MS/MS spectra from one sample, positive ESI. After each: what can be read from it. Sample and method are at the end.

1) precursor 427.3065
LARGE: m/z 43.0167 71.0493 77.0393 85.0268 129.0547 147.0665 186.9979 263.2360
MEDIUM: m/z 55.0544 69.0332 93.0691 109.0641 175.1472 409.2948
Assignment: Tentative composition C24H43O6+. This scan alone may not settle the call. Confidence 0.75. Retention 11.3 min.
Peaks: 55.0544 = C4H7+; 69.0332 = C4H5O+; 71.0493 = C4H7O+; 77.0393 = C6H5+; 93.0691 = C7H9+; 109.0641 = C7H9O+; 129.0547 = C6H9O3+; 175.1472 = C13H19+; 263.2360 = C18H31O+; 409.2948 = C24H41O5+ (H2O lost)

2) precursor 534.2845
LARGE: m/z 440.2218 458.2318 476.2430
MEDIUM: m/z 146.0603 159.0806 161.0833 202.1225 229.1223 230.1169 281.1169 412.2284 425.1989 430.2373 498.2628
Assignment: Ion C32H40NO6+, likely [M+H]+ of C32H39NO6; structure open. Confidence 0.80. Retention 11.8 min.
Candidates for C32H39NO6 [M+H]+, with the chance of each: C=CC(C)(C)c1ccc2c(c1)NC(=O)C1(C)C(CCC3(O)C4=CC(=O)C5OC4(CCC31C)OC5(C)C)CC2=O (in silico) (0.11); C=CC(C)(C)c1ccc2c(c1)NC(=O)C1(C)C(CCC3(O)C4=CC(=O)C(C(C)(C)O)OC4=CCC31C)CC2=O (in silico) (0.03); other (0.86)
Peaks: 146.0603 = C9H8NO+; 159.0806 = C11H11O+; 161.0833 = C10H11NO+•; 202.1225 = C13H16NO+; 229.1223 = C15H17O2+; 230.1169 = C14H16NO2+; 281.1169 = C18H17O3+; 412.2284 = C28H30NO2+; 430.2373 = C28H32NO3+; 440.2218 = C29H30NO3+ (C3H10O3 lost); 458.2318 = C29H32NO4+ (C3H8O2 lost); 476.2430 = C29H34NO5+ (C3H6O lost); 498.2628 = C32H36NO4+ (2 H2O lost)

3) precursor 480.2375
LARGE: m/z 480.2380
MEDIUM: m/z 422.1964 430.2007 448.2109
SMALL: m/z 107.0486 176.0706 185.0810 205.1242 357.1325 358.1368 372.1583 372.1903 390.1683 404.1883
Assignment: Ion C28H34NO6+, likely [M+H]+ of C28H33NO6; structure open. Confidence 0.75. Retention 11.5 min.
Peaks: 107.0486 = C7H7O+; 176.0706 = C10H10NO2+; 357.1325 = C20H21O6+; 372.1903 = C22H28O5+•; 390.1683 = C24H24NO4+ (C4H10O2 lost); 422.1964 = C25H28NO5+ (C3H6O lost); 430.2007 = C27H28NO4+ (CH6O2 lost); 448.2109 = C27H30NO5+ (CH4O lost); 480.2380 = C28H34NO6+ precursor

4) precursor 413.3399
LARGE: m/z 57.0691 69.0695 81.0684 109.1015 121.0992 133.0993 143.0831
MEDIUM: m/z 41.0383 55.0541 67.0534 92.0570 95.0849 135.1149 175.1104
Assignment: Ion C28H45O2+, likely [M+H]+ of C28H44O2; structure open. Retention 10.8 min.

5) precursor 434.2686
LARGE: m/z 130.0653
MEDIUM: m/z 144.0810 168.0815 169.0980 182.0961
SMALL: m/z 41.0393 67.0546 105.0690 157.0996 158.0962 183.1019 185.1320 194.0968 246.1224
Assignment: Tentative composition C28H36NO3+. Confidence 0.81. Retention 11.4 min.
Candidates, with the chance of each: CC(C)(O)C1CC(O)C2(C=O)C(CCC3(C)C2CCC2Cc4c([nH]c5ccccc45)C23C)O1 as [M+H-H2O]+ (0.10); Rhizovarin F, C=C(C)C1CC2CCC3(C)C4(C)c5[nH]c6ccccc6c5CC4CCC3(O)C23OC3C1O as [M+H]+ (0.09); CC(C)OC12CCC3(C)C(CCC4Cc5c([nH]c6ccccc56)C43C)C1=CC(=O)C(C)O2 as [M+H]+ (0.03); other (0.78)
Peaks: 41.0393 = C3H5+; 67.0546 = C5H7+; 105.0690 = C8H9+; 130.0653 = C9H8N+; 144.0810 = C10H10N+; 158.0962 = C11H12N+; 182.0961 = C13H12N+; 185.1320 = C14H17+; 194.0968 = C14H12N+

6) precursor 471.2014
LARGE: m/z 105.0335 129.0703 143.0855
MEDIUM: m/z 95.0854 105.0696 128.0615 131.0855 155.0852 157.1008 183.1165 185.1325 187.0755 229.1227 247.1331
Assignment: [M+H]+ of C26H30O8; a weak lead is Astellolide A, CC(=O)OCC1(C)CCCC2(COC(C)=O)C3=C(CC(OC(=O)c4ccccc4)C12)C(=O)OC3 or something close to it. Confidence 0.50. Retention 10.2 min.
Candidates for C26H30O8 [M+H]+, with the chance of each: Astellolide A, CC(=O)OCC1(C)CCCC2(COC(C)=O)C3=C(CC(OC(=O)c4ccccc4)C12)C(=O)OC3 (0.10); other (0.90)
Peaks: 95.0854 = C7H11+; 105.0335 = C7H5O+; 105.0696 = C8H9+; 128.0615 = C10H8+•; 129.0703 = C10H9+; 131.0855 = C10H11+; 143.0855 = C11H11+; 155.0852 = C12H11+; 157.1008 = C12H13+; 183.1165 = C14H15+; 185.1325 = C14H17+; 187.0755 = C12H11O2+; 229.1227 = C15H17O2+; 247.1331 = C15H19O3+

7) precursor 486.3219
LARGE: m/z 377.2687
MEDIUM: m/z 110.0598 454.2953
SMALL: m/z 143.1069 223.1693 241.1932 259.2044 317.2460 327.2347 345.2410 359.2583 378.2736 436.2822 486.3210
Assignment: Mass differences fit CH4O to 454.2953. Tentative formulas, best first: C29H44NO5+ (90% of fragment height). Assuming C29H44NO5+: peaks explained: 454.2953 C28H40NO4+, 436.2822 C28H38NO3+, 377.2687 C23H37O4+, 359.2583 C23H35O3+, 241.1932 C18H25+, 110.0598 C6H8NO+. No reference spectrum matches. Retention 12.1 min.

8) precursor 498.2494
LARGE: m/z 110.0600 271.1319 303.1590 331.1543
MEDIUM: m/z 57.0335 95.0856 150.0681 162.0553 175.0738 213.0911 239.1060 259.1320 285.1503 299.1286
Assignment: By mass alone: 110.0600 C6H8NO+, 95.0856 C7H11+, 57.0335 C3H5O+. Tentative formulas, best first: C28H36NO7+ (91% of fragment height). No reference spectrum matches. Retention 10.6 min.

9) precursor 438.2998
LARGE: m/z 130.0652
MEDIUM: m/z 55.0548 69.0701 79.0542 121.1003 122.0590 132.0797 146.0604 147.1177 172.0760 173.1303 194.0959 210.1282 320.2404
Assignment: Tentative composition C28H40NO3+. Confidence 0.59. Retention 12.0 min.
Candidates for C28H39NO3 [M+H]+, with the chance of each: Terpendole e, CC(C)(O)C1CC(O)C2(C)C(CCC3(C)C2CCC2Cc4c([nH]c5ccccc45)C23C)O1 (0.19); other (0.81)
Peaks: 55.0548 = C4H7+; 69.0701 = C5H9+; 79.0542 = C6H7+; 121.1003 = C9H13+; 122.0590 = C7H8NO+; 130.0652 = C9H8N+; 132.0797 = C9H10N+; 146.0604 = C9H8NO+; 172.0760 = C11H10NO+; 194.0959 = C14H12N+; 210.1282 = C15H16N+

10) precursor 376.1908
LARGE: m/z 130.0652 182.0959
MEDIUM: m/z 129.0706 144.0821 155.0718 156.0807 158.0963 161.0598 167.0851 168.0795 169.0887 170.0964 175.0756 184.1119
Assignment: The ion is C24H26NO3+. This scan alone may not settle the call. Confidence 0.93. Retention 11.8 min.
Peaks: 129.0706 = C10H9+; 130.0652 = C9H8N+; 155.0718 = C11H9N+•; 156.0807 = C11H10N+; 158.0963 = C11H12N+; 161.0598 = C10H9O2+; 167.0851 = C13H11+; 168.0795 = C12H10N+; 169.0887 = C12H11N+•; 170.0964 = C12H12N+; 175.0756 = C11H11O2+; 182.0959 = C13H12N+; 184.1119 = C13H14N+

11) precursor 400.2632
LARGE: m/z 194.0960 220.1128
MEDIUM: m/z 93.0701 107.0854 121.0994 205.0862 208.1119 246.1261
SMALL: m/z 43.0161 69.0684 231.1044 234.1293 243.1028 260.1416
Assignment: Ion C28H34NO+, likely [M+H]+ of C28H33NO; structure open. Confidence 0.76. Retention 10.6 min.
Peaks: 93.0701 = C7H9+; 107.0854 = C8H11+; 194.0960 = C14H12N+; 208.1119 = C15H14N+; 220.1128 = C16H14N+; 246.1261 = C18H16N+; 260.1416 = C19H18N+

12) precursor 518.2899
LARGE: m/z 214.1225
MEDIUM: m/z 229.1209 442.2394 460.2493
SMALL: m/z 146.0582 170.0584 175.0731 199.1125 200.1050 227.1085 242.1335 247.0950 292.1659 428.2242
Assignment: The ion is C32H40NO5+. This scan alone may not settle the call. Confidence 0.93. Retention 11.1 min.
Peaks: 214.1225 = C14H16NO+; 229.1209 = C15H17O2+; 247.0950 = C14H15O4+; 460.2493 = C29H34NO4+ (C3H6O lost)

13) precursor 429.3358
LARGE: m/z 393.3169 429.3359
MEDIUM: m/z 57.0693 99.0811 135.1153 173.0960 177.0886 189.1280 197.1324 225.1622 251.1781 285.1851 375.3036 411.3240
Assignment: The ion is C28H45O3+. Confidence 0.96. Retention 11.3 min.
Peaks: 57.0693 = C4H9+; 99.0811 = C6H11O+; 173.0960 = C12H13O+; 189.1280 = C13H17O+; 197.1324 = C15H17+; 225.1622 = C17H21+; 285.1851 = C19H25O2+; 375.3036 = C28H39+ (3 H2O lost); 411.3240 = C28H43O2+ (H2O lost); 429.3359 = C28H45O3+ precursor

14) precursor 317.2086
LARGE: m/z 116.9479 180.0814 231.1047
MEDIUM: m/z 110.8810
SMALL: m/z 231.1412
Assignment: The ion is C18H30NaO3+. This ion alone may not settle the call. Much of the strong signal is not assigned to this ion. Retention 11.2 min.

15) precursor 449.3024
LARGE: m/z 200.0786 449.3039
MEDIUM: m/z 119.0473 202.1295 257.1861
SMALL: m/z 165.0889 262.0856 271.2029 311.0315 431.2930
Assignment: The ion is C28H42NaO3+. This ion alone may not settle the call. Much of the strong signal is not assigned to this ion. Retention 12.2 min.

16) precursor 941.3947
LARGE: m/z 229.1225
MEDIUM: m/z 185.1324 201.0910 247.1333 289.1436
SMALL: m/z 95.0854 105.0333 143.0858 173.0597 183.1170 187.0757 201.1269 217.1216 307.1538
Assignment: Ion C52H61O16+, likely [2M+H]+ of C26H30O8; structure open. This ion alone may not settle the call. Confidence 0.88. Retention 10.2 min.
Peaks: 95.0854 = C7H11+; 105.0333 = C7H5O+; 143.0858 = C11H11+; 173.0597 = C11H9O2+; 183.1170 = C14H15+; 185.1324 = C14H17+; 187.0757 = C12H11O2+; 201.0910 = C13H13O2+; 217.1216 = C14H17O2+; 229.1225 = C15H17O2+; 247.1333 = C15H19O3+; 289.1436 = C17H21O4+

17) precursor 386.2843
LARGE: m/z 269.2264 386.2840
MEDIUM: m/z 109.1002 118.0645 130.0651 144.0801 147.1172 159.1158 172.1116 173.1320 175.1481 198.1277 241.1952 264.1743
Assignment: Ion C28H36N+, likely [M+H]+ of C28H35N; structure open. Confidence 0.76. Retention 11.1 min.
Peaks: 109.1002 = C8H13+; 118.0645 = C8H8N+; 130.0651 = C9H8N+; 144.0801 = C10H10N+; 147.1172 = C11H15+; 159.1158 = C12H15+; 172.1116 = C12H14N+; 173.1320 = C13H17+; 175.1481 = C13H19+; 198.1277 = C14H16N+; 241.1952 = C18H25+; 264.1743 = C19H22N+; 269.2264 = C20H29+; 386.2840 = C28H36N+ precursor

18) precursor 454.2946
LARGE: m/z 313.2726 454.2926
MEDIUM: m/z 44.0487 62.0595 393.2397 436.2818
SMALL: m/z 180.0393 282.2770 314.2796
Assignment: Tentatively the lipid LPE 16:0 (C21H44NO7P, [M+H]+). Confidence 0.63. Retention 10.6 min.
Peaks: 44.0487 = C2H6N+; 62.0595 = C2H8NO+; 282.2770 = C18H36NO+; 313.2726 = C19H37O3+; 393.2397 = C19H38O6P+ (C2H7NO lost); 436.2818 = C21H43NO6P+ (H2O lost); 454.2926 = C21H45NO7P+ precursor

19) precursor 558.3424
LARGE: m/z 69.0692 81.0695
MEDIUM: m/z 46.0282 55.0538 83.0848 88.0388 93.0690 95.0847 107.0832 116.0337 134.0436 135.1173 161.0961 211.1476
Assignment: Tentative composition C32H48NO7+. This scan alone may not settle the call. Confidence 0.79. Retention 11.1 min.
Peaks: 46.0282 = CH4NO+; 55.0538 = C4H7+; 69.0692 = C5H9+; 81.0695 = C6H9+; 83.0848 = C6H11+; 88.0388 = C3H6NO2+; 93.0690 = C7H9+; 95.0847 = C7H11+; 116.0337 = C4H6NO3+; 134.0436 = C4H8NO4+; 135.1173 = C10H15+; 161.0961 = C11H13O+; 211.1476 = C16H19+

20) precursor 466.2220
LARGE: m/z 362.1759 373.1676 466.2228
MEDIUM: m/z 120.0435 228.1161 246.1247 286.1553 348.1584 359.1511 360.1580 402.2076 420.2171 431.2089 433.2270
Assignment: Tentative composition C27H32NO6+. Confidence 0.76. Retention 11.8 min.
Peaks: 120.0435 = C7H6NO+; 246.1247 = C15H18O3+•; 286.1553 = C18H22O3+•; 348.1584 = C22H22NO3+; 359.1511 = C23H21NO3+•; 360.1580 = C23H22NO3+; 362.1759 = C23H24NO3+; 373.1676 = C24H23NO3+•; 402.2076 = C26H28NO3+ (CH2O2 + H2O lost); 420.2171 = C26H30NO4+ (CH2O2 lost); 431.2089 = C27H29NO4+•; 466.2228 = C27H32NO6+ precursor

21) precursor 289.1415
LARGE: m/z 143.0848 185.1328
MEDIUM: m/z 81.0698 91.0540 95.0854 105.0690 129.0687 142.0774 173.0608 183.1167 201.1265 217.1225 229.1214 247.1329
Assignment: Tentative composition C17H21O4+. Confidence 0.79. Retention 10.2 min.
Peaks: 81.0698 = C6H9+; 91.0540 = C7H7+; 95.0854 = C7H11+; 105.0690 = C8H9+; 129.0687 = C10H9+; 142.0774 = C11H10+•; 143.0848 = C11H11+; 183.1167 = C14H15+; 185.1328 = C14H17+; 201.1265 = C14H17O+ (C3H4O3 lost); 217.1225 = C14H17O2+ (C3H4O2 lost); 229.1214 = C15H17O2+ (C2H4O2 lost); 247.1329 = C15H19O3+ (C2H2O lost)

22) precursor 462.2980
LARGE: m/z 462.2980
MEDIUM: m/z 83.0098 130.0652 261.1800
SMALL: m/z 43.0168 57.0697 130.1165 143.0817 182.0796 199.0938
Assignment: By mass alone: 130.0652 C9H8N+, 57.0697 C4H9+. Possible markers: 130.0652 (indole methylene). No confident formula. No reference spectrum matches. Retention 11.9 min.

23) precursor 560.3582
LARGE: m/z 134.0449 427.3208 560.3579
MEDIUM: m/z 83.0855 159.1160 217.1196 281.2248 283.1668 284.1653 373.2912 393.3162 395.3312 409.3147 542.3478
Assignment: Tentative composition C32H50NO7+. Confidence 0.77. Retention 12.0 min.
Peaks: 83.0855 = C6H11+; 134.0449 = C4H8NO4+; 159.1160 = C12H15+; 281.2248 = C21H29+; 284.1653 = C18H22NO2+; 393.3162 = C28H41O+; 395.3312 = C28H43O+; 427.3208 = C28H43O3+; 542.3478 = C32H48NO6+ (H2O lost); 560.3579 = C32H50NO7+ precursor

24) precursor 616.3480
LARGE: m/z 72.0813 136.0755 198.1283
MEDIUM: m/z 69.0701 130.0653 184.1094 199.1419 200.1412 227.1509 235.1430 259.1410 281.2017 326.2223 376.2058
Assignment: Tentative composition C35H46N5O5+. This scan alone may not settle the call. Confidence 0.73. Retention 11.0 min.
Peaks: 69.0701 = C5H9+; 72.0813 = C4H10N+; 130.0653 = C9H8N+; 136.0755 = C8H10NO+; 198.1283 = C14H16N+; 235.1430 = C13H19N2O2+; 281.2017 = C19H25N2+; 326.2223 = C20H28N3O+; 376.2058 = C28H26N+

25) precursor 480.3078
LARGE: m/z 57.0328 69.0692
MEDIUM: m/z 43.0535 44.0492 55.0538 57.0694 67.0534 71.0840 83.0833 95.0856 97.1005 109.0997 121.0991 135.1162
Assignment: Likely the lipid LPE 18:1 (C23H46NO7P, [M+H]+). Confidence 0.84. Retention 10.7 min.
Peaks: 43.0535 = C3H7+; 44.0492 = C2H6N+; 55.0538 = C4H7+; 57.0328 = C3H5O+; 57.0694 = C4H9+; 67.0534 = C5H7+; 69.0692 = C5H9+; 95.0856 = C7H11+; 97.1005 = C7H13+; 135.1162 = C10H15+

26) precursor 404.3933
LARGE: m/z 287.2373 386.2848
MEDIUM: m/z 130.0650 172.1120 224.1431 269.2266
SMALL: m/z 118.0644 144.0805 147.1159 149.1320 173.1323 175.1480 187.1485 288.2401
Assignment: By mass alone: 173.1323 C13H17+, 172.1120 C12H14N+, 149.1320 C11H17+, 147.1159 C11H15+, 144.0805 C10H10N+, 130.0650 C9H8N+, 118.0644 C8H8N+. No confident formula. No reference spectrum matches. Retention 11.1 min.

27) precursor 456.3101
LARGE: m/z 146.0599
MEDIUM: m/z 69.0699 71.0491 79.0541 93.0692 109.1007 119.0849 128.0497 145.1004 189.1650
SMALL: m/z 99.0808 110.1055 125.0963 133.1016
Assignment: Tentative composition C28H42NO4+. Confidence 0.83. Retention 10.7 min.
Peaks: 69.0699 = C5H9+; 71.0491 = C4H7O+; 79.0541 = C6H7+; 93.0692 = C7H9+; 99.0808 = C6H11O+; 109.1007 = C8H13+; 119.0849 = C9H11+; 125.0963 = C8H13O+; 128.0497 = C9H6N+; 133.1016 = C10H13+; 145.1004 = C11H13+; 146.0599 = C9H8NO+

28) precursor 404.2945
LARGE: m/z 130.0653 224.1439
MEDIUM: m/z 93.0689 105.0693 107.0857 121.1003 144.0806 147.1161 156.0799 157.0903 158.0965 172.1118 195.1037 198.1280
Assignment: Ion C28H38NO+, likely [M+H]+ of C28H37NO; structure open. Confidence 0.77. Retention 11.3 min.
Peaks: 93.0689 = C7H9+; 105.0693 = C8H9+; 107.0857 = C8H11+; 121.1003 = C9H13+; 130.0653 = C9H8N+; 144.0806 = C10H10N+; 147.1161 = C11H15+; 156.0799 = C11H10N+; 158.0965 = C11H12N+; 172.1118 = C12H14N+; 195.1037 = C14H13N+•; 198.1280 = C14H16N+; 224.1439 = C16H18N+

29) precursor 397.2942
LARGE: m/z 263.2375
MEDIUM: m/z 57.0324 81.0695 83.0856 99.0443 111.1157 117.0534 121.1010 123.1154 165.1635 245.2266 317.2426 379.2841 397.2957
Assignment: Tentative composition C23H41O5+. Retention 11.6 min.
Peaks: 57.0324 = C3H5O+; 81.0695 = C6H9+; 83.0856 = C6H11+; 99.0443 = C5H7O2+; 111.1157 = C8H15+; 117.0534 = C5H9O3+; 121.1010 = C9H13+; 165.1635 = C12H21+; 245.2266 = C18H29+; 263.2375 = C18H31O+; 379.2841 = C23H39O4+ (H2O lost); 397.2957 = C23H41O5+ precursor

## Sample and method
Organism or sample type: Aspergillus section Flavi
Instrument: Agilent Quadrupole Time-of-Flight LC/MS
Study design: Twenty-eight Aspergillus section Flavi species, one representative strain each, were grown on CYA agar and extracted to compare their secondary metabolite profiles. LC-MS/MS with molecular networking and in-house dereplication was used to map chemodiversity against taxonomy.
Time: 7 days
Material: agar culture plugs
Extract: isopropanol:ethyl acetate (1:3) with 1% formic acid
Medium: Czapek yeast agar (CYA)
Title: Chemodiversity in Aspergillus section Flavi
